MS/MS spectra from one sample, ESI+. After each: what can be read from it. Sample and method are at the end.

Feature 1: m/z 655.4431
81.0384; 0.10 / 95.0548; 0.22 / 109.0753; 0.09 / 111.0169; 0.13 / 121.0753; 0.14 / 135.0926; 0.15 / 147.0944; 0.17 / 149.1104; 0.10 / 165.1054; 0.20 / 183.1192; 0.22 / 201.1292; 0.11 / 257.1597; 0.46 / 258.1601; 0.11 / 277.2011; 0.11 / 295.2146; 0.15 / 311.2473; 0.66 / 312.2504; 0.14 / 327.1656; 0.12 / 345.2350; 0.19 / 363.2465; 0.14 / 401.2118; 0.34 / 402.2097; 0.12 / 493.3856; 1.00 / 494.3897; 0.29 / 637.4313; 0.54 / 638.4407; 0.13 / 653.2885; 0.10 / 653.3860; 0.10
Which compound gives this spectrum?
Precursor loses H2O to 637.4313. No confident formula. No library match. Observed at 319 s.

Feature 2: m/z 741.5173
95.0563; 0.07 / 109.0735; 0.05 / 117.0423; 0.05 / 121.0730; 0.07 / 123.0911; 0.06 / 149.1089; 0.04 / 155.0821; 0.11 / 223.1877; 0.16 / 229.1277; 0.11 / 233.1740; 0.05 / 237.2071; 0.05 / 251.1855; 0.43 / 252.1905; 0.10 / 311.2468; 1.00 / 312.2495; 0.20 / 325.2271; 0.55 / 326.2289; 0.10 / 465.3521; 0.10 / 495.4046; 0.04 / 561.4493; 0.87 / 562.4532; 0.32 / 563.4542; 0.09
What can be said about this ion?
Fragments with one fitting formula: 155.0821 C7H11N2O2+, 123.0911 C7H11N2+. No confident formula. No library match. Observed at 329 s.

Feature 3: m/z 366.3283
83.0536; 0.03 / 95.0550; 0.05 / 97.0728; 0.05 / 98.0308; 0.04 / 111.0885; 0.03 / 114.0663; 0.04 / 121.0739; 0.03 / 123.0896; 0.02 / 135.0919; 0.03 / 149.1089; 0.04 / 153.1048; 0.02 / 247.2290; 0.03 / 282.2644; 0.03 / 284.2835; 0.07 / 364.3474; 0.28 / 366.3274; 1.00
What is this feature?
Fragments with one fitting formula: 135.0919 C8H11N2+, 114.0663 C4H8N3O+. No confident formula. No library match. Observed at 342 s.

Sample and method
Organism or sample type: Moorena bouillonii
Mass spectrometer: impact HD
This injection: shrimp association: shrimp; material: cyanobacterial biomass; setting: Guam; latitude and longitude as deposited: 13.44 N, 144.64 E; extract: dichloromethane-methanol (2:1)
Project: Moorena bouillonii extracts
